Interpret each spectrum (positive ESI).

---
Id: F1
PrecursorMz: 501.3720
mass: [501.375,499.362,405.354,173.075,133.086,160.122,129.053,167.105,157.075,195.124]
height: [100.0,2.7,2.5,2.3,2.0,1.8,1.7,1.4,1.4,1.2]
Tentative composition C26H54NaO7+. Another ion of the same compound would help confirm this. Observed at 433 s.

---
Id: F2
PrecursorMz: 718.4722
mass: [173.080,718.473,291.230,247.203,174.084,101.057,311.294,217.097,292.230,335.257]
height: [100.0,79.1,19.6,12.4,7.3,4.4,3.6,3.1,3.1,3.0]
assignment: ["C8H13O4+","C37H68NO12+ (precursor)","C19H31O2+",null,null,null,null,null,null,null]
Tentative composition C37H68NO12+. Observed at 423 s.

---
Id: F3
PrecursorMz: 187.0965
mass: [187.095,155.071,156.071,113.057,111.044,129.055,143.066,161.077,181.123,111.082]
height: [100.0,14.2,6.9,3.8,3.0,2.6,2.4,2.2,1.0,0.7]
Tentative composition C9H15O4+. May be an in-source fragment. Observed at 299 s.

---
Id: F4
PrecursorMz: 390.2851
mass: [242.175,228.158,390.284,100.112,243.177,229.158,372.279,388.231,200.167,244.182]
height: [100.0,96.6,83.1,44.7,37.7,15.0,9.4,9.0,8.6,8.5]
Candidate ion formulas, none certain: C20H40NO6+, score 0.51. If C20H40NO6+: fragment formulas: 242.175 C13H24NO3+, 228.158 C12H22NO3+. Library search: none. Observed at 287 s.

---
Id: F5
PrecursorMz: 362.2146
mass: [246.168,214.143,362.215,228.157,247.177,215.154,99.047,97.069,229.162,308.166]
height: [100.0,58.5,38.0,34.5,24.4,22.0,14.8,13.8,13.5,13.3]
Formula: undetermined. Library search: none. Observed at 255 s.

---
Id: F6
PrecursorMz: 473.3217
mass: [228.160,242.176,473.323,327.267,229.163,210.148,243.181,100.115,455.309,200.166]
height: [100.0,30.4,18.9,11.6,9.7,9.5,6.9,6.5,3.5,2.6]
Candidate ion formulas, none certain: C24H45N2O7+, score 0.54. If right, neutral C24H44N2O7, [M+H]+. If C24H45N2O7+: fragment formulas: 327.267 C23H35O+, 242.176 C13H24NO3+, 228.160 C12H22NO3+, 210.148 C12H20NO2+. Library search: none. Observed at 282 s.

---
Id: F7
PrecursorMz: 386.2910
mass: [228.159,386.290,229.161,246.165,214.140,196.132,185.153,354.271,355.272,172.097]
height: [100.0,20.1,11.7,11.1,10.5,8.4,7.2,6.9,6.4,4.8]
assignment: ["C12H22NO3+","C21H40NO5+ (precursor)",null,null,null,"C11H18NO2+","C11H21O2+",null,null,"C8H14NO3+"]
Tentatively N-Palmitoyl glutamic acid, CCCCCCCCCCCCCCCC(=O)NC(CCC(=O)O)C(=O)O or a related isomer (C21H39NO5, [M+H]+). A better scan would help confirm this. Observed at 395 s.
Structure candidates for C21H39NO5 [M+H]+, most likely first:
  N-Palmitoyl glutamic acid, CCCCCCCCCCCCCCCC(=O)NC(CCC(=O)O)C(=O)O 0.64
  not listed 0.36

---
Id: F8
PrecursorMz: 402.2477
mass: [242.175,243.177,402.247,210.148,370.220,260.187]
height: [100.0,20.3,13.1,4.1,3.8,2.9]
assignment: ["C13H24NO3+",null,"C20H36NO7+ (precursor)","C12H20NO2+",null,null]
Tentative composition C20H36NO7+. Observed at 300 s.

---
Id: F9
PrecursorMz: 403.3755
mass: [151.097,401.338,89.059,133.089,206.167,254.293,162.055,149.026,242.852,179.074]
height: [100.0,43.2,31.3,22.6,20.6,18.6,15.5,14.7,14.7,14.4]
Tentative composition C24H51O4+. A better scan would help confirm this. Observed at 505 s.

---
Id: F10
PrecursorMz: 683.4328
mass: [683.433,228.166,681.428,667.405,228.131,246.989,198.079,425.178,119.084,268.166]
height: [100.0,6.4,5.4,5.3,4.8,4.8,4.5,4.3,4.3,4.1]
Tentative composition C35H64NaO11+. Another ion of the same compound would help confirm this. Observed at 379 s.

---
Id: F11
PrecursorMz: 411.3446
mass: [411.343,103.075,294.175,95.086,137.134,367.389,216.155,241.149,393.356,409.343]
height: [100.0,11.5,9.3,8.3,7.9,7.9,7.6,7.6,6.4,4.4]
Tentative composition C23H48NaO4+. Another ion of the same compound would help confirm this. Observed at 491 s.

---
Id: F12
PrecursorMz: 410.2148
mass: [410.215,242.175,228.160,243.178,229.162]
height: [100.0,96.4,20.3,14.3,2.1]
assignment: ["C19H33NNaO7+ (precursor)","C13H24NO3+","C12H22NO3+",null,null]
Tentative composition C19H33NNaO7+. Another ion of the same compound would help confirm this. Observed at 289 s.

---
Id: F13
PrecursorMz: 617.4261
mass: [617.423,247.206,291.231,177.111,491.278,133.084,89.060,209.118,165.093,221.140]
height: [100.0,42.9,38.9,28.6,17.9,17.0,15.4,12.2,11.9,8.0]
assignment: ["C33H61O10+ (precursor)","C17H27O+","C19H31O2+","C8H17O4+",null,null,"C4H9O2+","C12H17O3+",null,null]
Tentatively Nonoxynol-9, CCCCCCCCCc1ccc(OCCOCCOCCOCCOCCOCCOCCOCCOCCO)cc1 or a related isomer (C33H60O10, [M+H]+). Another ion of the same compound would help confirm this. Observed at 385 s.

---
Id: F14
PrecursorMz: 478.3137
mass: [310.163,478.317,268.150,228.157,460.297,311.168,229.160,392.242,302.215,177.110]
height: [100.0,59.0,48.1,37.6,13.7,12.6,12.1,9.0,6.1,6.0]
assignment: [null,"C25H45NNaO6+ (precursor)","C12H23NNaO4+","C10H23NNaO3+",null,null,null,null,null,null]
Tentative composition C25H45NNaO6+. Another ion of the same compound would help confirm this. Observed at 401 s.

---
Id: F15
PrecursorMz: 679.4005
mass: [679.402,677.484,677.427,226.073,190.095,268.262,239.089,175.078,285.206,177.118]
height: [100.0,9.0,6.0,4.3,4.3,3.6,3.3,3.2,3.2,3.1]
Formula: undetermined. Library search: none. Observed at 423 s.

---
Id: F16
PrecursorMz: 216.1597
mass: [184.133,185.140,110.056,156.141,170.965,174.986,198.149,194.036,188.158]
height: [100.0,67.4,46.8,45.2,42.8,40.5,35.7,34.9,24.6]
Precursor loses H2O to 198.149, CH4O to 184.133. Formula: undetermined. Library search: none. Observed at 214 s.

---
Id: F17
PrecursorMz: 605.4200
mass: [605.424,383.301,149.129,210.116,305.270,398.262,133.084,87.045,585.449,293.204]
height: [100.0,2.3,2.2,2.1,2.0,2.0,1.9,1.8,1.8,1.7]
Tentative composition C30H62NaO10+. Another ion of the same compound would help confirm this. Observed at 395 s.

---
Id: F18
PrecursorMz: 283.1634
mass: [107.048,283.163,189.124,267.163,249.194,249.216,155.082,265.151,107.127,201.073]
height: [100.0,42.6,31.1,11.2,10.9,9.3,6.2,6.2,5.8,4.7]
Candidate ion formulas, none certain: C14H23N2O4+, score 0.48. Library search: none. Observed at 269 s.

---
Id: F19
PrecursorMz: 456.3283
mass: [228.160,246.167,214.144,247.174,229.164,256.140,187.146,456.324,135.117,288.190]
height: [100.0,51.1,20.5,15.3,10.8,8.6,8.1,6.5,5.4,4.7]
assignment: ["C12H22NO3+",null,"C11H20NO3+",null,null,null,null,null,"C10H15+",null]
Tentative composition C25H46NO6+. A better scan would help confirm this. Observed at 401 s.

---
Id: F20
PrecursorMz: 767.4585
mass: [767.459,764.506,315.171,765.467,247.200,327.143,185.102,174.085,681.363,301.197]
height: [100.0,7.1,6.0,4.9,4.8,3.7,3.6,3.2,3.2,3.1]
Tentative composition C39H68NaO13+. Another ion of the same compound would help confirm this. Observed at 420 s.

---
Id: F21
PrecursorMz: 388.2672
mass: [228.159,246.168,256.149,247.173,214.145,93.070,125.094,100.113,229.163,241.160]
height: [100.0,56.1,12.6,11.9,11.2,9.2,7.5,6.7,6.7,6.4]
Small ions: 93.070 C7H9+. Candidate ion formulas, none certain: C20H38NO6+, score 0.17. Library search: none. Observed at 338 s.

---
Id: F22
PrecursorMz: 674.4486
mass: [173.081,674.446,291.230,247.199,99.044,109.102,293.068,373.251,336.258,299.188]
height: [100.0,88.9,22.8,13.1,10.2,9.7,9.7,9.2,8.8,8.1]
Small ions: 109.102 C8H13+. Formula: undetermined. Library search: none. Observed at 423 s.

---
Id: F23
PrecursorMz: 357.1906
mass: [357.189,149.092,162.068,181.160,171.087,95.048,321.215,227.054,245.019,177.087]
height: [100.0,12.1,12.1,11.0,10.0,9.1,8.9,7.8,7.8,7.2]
Precursor loses HCl to 321.215, C6H8O6 to 181.160. Small ions: 171.087 C6H11N4O2+, 149.092 C5H13N2O3+. Formula: undetermined. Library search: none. Observed at 284 s.

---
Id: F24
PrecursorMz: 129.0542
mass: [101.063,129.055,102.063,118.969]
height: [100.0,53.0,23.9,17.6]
C6H9O3+; most likely C6H8O3 as [M+H]+. No structure assigned. Observed at 283 s.

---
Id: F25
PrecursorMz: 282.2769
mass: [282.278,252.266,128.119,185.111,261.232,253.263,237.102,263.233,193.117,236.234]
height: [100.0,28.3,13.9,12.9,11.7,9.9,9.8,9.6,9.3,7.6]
Ion formula C18H36NO+; adduct and structure open. A better scan would help confirm this. Observed at 328 s.

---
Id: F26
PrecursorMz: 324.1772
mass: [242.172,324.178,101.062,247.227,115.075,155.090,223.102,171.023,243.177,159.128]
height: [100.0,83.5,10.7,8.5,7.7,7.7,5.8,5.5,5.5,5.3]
assignment: ["C11H25NNaO3+ (C4H2O2 lost)","C15H27NNaO5+ (precursor)",null,null,"C6H11O2+",null,null,null,null,null]
Tentative composition C15H27NNaO5+. Another ion of the same compound would help confirm this. Observed at 264 s.

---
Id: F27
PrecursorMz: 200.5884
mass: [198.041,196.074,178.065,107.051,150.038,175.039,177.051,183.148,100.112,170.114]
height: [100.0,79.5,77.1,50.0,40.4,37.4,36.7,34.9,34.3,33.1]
Formula: undetermined. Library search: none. Observed at 220 s.

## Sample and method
Source: Homo sapiens
MS platform: maXis
Preparation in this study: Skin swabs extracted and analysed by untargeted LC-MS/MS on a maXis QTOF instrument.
Material: skin swab
Clinical group: healthy
Project: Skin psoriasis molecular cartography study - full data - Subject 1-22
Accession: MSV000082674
